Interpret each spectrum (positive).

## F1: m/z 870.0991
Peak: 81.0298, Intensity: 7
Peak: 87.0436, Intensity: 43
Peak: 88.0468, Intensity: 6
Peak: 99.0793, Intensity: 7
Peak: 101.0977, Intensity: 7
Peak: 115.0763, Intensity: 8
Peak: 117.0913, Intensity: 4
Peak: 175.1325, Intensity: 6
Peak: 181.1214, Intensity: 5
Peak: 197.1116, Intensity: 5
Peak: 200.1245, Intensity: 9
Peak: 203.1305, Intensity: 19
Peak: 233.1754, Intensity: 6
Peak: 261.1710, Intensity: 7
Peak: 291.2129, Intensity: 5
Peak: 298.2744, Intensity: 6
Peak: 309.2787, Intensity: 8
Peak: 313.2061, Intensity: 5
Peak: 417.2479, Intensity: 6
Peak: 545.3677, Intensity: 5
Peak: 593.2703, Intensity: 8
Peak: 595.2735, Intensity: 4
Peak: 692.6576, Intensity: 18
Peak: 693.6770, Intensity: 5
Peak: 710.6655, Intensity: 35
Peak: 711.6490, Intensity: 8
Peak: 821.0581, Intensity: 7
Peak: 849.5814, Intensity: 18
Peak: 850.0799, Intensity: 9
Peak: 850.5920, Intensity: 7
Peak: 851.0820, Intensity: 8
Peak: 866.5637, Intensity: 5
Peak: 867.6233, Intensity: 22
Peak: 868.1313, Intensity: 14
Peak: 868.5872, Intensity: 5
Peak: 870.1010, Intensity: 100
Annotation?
Low-mass fragments fit 117.0913 C6H13O2+, 87.0436 C4H7O2+. Elutes at 9.4 min.

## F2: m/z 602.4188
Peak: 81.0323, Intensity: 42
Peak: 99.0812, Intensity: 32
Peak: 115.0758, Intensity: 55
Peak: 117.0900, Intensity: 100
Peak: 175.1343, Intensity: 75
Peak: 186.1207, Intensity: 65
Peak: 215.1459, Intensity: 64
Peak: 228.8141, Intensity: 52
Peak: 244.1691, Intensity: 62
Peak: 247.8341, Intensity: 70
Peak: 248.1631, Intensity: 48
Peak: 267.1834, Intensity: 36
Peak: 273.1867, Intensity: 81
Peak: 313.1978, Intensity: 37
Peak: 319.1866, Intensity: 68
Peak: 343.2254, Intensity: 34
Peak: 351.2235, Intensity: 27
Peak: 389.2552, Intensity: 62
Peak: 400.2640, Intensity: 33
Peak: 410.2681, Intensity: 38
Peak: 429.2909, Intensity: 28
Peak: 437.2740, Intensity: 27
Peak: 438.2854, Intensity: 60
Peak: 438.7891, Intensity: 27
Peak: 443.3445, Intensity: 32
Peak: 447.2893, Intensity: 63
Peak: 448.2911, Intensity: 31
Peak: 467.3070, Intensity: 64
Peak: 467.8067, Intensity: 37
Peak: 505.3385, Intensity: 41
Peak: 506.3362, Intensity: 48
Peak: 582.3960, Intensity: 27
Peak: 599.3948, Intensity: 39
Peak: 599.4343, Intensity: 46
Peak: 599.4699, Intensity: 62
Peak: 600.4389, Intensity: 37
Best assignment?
Low-mass fragments fit 115.0758 C6H11O2+. Elutes at 9.4 min.

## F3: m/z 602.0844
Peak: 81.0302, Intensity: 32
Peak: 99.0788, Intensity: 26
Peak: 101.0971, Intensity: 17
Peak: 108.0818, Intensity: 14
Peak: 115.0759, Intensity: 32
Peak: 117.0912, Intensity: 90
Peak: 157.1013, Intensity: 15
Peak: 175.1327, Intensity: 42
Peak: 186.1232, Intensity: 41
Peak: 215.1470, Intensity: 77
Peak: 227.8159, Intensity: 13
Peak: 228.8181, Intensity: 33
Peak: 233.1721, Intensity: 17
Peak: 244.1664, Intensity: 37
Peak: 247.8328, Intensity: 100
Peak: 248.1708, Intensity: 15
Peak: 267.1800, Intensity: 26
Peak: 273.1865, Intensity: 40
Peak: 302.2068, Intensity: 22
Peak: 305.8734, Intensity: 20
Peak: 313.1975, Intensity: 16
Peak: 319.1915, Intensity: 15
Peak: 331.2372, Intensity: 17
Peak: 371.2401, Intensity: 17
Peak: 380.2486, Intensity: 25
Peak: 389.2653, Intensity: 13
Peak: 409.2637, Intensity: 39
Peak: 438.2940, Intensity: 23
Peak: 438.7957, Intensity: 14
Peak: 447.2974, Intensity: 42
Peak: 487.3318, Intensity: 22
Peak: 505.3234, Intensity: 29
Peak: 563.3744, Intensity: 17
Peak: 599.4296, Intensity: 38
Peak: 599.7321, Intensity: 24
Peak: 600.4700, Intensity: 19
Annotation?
Low-mass fragments fit 157.1013 C12H13+, 117.0912 C6H13O2+, 115.0759 C6H11O2+. Elutes at 9.4 min.

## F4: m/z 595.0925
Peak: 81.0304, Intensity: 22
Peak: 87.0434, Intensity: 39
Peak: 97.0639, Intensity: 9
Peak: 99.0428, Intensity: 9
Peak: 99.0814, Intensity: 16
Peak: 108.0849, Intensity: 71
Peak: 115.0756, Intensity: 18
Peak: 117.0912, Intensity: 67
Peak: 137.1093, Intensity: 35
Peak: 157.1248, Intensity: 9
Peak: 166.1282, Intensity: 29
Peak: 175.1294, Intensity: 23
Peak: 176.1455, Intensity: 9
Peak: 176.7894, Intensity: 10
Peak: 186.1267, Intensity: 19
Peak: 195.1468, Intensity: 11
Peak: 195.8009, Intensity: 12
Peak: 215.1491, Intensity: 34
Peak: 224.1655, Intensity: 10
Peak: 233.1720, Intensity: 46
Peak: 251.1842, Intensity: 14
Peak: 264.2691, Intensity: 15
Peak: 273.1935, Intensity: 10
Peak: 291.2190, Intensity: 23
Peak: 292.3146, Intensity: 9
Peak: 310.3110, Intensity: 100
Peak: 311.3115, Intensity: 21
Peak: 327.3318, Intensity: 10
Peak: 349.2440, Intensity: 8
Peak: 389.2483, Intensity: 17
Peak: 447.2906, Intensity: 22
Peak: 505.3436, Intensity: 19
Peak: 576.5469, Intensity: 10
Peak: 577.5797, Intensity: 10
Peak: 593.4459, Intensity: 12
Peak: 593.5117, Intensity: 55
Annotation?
Low-mass fragments fit 117.0912 C6H13O2+, 115.0756 C6H11O2+, 87.0434 C4H7O2+. Elutes at 9.4 min.

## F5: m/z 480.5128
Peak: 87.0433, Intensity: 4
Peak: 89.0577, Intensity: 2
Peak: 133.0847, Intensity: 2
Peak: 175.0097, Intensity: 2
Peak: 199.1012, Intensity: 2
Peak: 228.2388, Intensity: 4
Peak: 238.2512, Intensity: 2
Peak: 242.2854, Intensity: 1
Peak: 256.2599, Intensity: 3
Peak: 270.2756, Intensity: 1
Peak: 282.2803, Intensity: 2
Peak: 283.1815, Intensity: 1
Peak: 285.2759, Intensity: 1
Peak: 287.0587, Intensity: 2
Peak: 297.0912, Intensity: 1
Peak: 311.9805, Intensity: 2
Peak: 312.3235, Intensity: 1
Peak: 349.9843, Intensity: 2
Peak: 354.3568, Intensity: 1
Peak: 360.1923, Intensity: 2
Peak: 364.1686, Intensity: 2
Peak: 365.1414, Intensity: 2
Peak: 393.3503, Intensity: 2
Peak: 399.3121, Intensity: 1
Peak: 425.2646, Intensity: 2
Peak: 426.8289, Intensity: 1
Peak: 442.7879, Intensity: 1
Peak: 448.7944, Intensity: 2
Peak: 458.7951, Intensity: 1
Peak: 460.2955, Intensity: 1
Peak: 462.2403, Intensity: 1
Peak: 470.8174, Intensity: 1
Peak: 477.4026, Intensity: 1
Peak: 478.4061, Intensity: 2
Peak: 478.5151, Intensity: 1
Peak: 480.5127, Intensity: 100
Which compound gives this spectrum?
Ion formula probably C32H66NO+. This scan alone may not settle the call. Elutes at 9.4 min.

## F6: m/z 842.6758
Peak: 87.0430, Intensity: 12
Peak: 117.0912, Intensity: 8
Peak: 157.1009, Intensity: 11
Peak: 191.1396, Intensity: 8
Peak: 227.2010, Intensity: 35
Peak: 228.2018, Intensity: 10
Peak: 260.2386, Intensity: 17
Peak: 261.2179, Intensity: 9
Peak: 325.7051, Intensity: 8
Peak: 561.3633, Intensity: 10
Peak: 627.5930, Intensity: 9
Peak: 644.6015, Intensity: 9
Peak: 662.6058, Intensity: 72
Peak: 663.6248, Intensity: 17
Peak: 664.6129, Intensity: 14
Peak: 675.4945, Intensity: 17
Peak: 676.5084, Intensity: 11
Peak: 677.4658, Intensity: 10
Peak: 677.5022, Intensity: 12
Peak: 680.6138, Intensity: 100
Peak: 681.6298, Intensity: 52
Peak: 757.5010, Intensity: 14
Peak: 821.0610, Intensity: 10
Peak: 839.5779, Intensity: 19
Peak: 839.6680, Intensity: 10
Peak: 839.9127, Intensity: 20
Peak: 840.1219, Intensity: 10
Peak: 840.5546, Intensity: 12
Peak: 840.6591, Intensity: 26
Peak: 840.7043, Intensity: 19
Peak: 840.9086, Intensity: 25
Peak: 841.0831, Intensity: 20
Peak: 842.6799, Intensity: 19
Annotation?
Ion formula probably C48H92NO10+. This scan alone may not settle the call. Elutes at 9.4 min.

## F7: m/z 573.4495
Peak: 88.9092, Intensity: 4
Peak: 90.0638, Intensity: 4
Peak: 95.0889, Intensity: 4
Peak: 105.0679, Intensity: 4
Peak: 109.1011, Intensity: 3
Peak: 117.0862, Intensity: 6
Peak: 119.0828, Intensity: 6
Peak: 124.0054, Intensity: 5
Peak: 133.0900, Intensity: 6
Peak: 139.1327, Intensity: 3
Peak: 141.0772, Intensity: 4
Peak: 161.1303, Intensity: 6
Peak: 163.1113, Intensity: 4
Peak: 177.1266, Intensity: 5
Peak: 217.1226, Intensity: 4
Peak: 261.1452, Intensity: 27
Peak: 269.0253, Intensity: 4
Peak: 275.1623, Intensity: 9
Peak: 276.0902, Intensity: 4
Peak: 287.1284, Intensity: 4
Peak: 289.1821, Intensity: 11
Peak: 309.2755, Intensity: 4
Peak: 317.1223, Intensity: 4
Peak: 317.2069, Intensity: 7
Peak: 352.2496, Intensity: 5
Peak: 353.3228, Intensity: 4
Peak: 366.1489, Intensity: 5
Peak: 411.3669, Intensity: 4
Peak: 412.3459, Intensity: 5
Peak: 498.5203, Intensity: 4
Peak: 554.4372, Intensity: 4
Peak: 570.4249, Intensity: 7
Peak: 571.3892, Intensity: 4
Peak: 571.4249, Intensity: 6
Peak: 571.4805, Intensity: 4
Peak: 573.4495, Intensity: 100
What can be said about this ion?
Ion formula probably C36H61O5+. This scan alone may not settle the call. Elutes at 9.4 min.

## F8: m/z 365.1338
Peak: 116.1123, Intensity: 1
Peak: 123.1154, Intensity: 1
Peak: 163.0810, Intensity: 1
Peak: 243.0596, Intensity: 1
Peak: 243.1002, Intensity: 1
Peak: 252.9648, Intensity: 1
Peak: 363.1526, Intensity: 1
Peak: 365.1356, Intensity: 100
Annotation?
Ion formula probably C20H22NaO5+. This scan alone may not settle the call. Elutes at 9.5 min.

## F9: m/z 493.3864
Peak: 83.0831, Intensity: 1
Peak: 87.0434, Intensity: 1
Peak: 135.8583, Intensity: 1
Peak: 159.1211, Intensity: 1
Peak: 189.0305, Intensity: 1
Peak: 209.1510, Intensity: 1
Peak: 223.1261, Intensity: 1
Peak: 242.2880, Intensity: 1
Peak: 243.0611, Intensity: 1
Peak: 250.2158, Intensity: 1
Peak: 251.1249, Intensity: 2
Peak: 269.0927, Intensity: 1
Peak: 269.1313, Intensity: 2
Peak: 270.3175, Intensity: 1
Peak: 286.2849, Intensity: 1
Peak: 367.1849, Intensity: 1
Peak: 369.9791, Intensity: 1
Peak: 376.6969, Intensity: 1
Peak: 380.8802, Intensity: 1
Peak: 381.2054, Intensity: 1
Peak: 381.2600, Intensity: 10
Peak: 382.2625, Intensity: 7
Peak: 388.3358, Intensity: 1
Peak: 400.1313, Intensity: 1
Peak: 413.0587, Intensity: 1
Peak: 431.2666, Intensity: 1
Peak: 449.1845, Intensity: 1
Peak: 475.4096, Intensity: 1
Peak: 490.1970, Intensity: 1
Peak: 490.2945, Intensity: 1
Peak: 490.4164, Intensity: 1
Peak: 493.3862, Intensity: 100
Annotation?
Ion formula probably C28H54NaO5+. This scan alone may not settle the call. Elutes at 9.5 min.

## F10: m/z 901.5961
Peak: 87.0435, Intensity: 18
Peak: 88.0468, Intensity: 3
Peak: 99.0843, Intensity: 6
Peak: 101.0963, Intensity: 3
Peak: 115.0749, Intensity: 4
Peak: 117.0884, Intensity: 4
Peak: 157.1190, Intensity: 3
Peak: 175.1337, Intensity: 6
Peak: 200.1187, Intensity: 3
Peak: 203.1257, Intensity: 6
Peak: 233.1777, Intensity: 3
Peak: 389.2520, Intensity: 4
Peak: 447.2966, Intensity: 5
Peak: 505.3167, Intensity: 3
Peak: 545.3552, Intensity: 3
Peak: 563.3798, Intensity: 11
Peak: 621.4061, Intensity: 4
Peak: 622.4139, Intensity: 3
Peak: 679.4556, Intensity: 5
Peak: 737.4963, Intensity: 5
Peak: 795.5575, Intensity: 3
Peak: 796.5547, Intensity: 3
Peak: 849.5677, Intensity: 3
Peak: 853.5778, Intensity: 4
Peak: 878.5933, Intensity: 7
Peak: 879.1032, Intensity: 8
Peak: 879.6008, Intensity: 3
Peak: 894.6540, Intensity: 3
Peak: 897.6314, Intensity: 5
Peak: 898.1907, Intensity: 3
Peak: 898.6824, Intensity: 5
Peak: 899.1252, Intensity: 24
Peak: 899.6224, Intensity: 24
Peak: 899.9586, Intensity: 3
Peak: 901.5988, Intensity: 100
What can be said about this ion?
Low-mass fragments fit 101.0963 C6H13O+, 87.0435 C4H7O2+. Elutes at 9.5 min.

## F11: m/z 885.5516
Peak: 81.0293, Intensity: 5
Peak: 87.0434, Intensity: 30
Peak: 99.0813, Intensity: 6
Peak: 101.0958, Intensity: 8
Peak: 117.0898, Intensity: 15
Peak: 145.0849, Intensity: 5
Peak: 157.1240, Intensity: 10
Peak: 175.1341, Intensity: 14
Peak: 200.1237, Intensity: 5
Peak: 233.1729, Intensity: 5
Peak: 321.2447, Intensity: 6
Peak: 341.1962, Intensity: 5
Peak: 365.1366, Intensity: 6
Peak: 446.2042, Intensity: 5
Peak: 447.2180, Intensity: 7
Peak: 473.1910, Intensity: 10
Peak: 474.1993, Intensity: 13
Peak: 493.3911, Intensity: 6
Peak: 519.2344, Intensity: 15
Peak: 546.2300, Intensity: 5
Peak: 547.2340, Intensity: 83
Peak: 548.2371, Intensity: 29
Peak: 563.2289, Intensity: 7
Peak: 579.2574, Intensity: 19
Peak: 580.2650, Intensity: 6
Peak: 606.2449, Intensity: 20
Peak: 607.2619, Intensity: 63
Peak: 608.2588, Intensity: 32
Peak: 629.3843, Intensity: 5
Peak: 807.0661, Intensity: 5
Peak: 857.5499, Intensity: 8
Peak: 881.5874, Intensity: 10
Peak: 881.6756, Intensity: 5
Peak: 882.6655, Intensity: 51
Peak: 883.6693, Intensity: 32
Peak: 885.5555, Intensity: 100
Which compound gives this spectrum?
Likely formula C55H72N4O6 ([M+H]+, ion C55H73N4O6+). Elutes at 9.5 min.
Structure candidates for C55H72N4O6 [M+H]+, most likely first: Pheophytin-b, C=Cc1c(C)c2cc3nc(c4c5[nH]c(cc6nc(cc1[nH]2)C(C=O)=C6CC)c(C)c5C(=O)C4C(=O)OC)C(CCC(=O)OCC=C(C)CCCC(C)CCCC(C)CCCC(C)C)C3C: 30% | C=CC1=C(C)C2=NC1=CC1=NC(=CC3=NC4=C(C5=NC(=C2)C(C)C5CCC(=O)OCC=C(C)CCCC(C)CCCC(C)CCCC(C)C)C(O)(C(=O)OC)C(=O)C4=C3C)C(CC)=C1C: 4% | other: 66%
Peak formulas, by exact mass: 87.0434 = C4H7O2+ | 101.0958 = C6H13O+ | 117.0898 = C6H13O2+ | 145.0849 = C7H13O3+ | 175.1341 = C12H17N+• | 446.2042 = C26H28N3O4+ | 473.1910 = C36H25O+ | 474.1993 = C27H28N3O5+ | 493.3911 = C31H49N4O+ | 547.2340 = C33H31N4O4+ | 563.2289 = C33H31N4O5+ | 579.2574 = C34H35N4O5+ | 580.2650 = C36H38NO6+ | 606.2449 = C35H34N4O6+• | 608.2588 = C35H36N4O6+• | 857.5499 = C54H73N4O5+ loss of CO | 885.5555 = precursor

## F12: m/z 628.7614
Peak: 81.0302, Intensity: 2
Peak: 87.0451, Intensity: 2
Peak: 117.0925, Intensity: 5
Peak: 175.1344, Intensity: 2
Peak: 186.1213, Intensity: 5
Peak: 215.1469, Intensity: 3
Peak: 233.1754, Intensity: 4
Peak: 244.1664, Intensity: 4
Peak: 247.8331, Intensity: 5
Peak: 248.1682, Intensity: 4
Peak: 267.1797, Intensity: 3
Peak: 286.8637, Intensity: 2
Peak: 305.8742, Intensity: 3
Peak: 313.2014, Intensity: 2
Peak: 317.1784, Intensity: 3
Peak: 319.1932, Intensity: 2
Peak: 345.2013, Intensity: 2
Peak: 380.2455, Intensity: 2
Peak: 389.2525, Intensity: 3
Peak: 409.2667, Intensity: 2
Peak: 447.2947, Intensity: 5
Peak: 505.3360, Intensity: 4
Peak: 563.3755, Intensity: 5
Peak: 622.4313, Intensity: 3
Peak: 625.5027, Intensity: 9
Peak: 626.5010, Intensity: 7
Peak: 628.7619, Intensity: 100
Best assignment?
Likely inorganic or metal-containing ion. This scan alone may not settle the call. Elutes at 9.5 min.

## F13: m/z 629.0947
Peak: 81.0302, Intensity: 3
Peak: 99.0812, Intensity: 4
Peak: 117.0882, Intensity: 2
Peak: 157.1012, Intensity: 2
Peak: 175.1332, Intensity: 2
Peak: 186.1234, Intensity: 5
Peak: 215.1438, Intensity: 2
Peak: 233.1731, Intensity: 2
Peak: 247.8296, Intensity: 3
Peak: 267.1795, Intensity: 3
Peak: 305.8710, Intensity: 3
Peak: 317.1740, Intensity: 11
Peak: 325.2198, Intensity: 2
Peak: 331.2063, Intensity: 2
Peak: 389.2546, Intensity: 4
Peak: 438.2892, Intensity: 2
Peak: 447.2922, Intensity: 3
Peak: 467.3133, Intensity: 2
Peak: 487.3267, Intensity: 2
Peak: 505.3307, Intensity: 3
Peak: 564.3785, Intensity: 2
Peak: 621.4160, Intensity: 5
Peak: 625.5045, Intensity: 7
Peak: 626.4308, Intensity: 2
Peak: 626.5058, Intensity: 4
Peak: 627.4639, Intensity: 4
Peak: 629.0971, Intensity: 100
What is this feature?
Low-mass fragments fit 157.1012 C12H13+, 99.0812 C6H11O+. Elutes at 9.6 min.

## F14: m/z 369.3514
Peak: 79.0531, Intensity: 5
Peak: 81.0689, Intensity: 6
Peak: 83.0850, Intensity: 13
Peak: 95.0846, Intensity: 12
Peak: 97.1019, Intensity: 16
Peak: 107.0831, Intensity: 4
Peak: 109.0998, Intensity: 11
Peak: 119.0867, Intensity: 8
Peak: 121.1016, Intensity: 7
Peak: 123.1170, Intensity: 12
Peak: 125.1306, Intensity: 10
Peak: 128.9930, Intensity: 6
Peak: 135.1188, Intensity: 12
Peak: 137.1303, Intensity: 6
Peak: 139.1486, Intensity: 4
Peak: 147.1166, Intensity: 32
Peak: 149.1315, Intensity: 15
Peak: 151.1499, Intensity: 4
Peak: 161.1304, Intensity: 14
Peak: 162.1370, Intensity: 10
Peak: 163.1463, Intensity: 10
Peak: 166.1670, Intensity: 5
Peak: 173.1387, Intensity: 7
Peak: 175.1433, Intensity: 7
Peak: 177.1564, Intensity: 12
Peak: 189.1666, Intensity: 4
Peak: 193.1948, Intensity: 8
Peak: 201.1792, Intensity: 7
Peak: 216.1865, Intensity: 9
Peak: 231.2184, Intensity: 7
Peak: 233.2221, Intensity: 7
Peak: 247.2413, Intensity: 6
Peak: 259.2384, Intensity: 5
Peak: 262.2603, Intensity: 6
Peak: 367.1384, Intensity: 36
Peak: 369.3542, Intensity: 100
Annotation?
Low-mass fragments fit 149.1315 C11H17+, 147.1166 C11H15+, 139.1486 C10H19+, 123.1170 C9H15+, 121.1016 C9H13+, 97.1019 C7H13+, 95.0846 C7H11+, 83.0850 C6H11+, 81.0689 C6H9+, 79.0531 C6H7+. Elutes at 9.6 min.

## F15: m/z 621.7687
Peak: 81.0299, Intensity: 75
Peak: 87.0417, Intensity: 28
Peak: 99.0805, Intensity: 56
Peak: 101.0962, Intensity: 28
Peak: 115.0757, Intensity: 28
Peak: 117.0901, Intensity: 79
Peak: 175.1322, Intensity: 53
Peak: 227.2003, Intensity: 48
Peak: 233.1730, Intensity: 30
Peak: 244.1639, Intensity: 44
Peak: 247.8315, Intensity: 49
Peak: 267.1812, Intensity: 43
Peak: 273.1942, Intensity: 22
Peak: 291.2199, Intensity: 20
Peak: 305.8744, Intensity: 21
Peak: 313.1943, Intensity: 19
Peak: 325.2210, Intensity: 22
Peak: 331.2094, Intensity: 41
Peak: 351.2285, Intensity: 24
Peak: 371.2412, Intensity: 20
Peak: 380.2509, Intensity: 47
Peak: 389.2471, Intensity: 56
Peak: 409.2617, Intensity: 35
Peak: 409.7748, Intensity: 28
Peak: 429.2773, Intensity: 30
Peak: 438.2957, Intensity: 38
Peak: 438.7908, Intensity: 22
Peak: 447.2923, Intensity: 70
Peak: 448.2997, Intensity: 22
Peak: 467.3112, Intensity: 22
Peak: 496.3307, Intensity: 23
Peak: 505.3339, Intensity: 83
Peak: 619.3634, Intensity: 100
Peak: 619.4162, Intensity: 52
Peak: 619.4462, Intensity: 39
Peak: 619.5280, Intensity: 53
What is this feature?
Low-mass fragments fit 115.0757 C6H11O2+, 101.0962 C6H13O+, 99.0805 C6H11O+. Elutes at 9.6 min.

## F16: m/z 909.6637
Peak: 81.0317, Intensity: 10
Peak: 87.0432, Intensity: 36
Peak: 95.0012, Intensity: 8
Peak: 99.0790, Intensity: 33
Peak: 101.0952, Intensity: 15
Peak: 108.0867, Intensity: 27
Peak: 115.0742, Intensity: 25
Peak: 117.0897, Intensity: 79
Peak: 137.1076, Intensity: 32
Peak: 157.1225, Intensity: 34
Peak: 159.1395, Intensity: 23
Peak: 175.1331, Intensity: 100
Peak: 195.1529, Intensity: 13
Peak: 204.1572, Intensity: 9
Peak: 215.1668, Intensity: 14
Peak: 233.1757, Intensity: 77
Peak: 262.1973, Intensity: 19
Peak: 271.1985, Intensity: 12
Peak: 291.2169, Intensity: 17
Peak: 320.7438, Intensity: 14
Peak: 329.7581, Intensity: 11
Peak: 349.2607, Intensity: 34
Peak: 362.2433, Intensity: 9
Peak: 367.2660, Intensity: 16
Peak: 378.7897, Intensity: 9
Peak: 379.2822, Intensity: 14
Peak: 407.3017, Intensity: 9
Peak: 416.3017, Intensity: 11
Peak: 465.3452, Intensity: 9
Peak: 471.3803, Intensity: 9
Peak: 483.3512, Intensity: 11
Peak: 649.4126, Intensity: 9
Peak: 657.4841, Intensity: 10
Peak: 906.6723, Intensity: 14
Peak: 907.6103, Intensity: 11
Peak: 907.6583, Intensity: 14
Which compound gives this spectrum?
Low-mass fragments fit 157.1225 C9H17O2+, 137.1076 C8H13N2+, 87.0432 C4H7O2+. Elutes at 9.6 min.

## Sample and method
Sample origin: Homo sapiens
Acquired on: maXis
Preparation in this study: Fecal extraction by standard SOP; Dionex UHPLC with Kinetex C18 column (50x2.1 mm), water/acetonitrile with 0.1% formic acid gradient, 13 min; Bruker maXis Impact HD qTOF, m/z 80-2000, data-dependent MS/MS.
Sample metadata: material: feces
Project: Danone fermentation study
Tags: fecal, fermentation, fermented foods
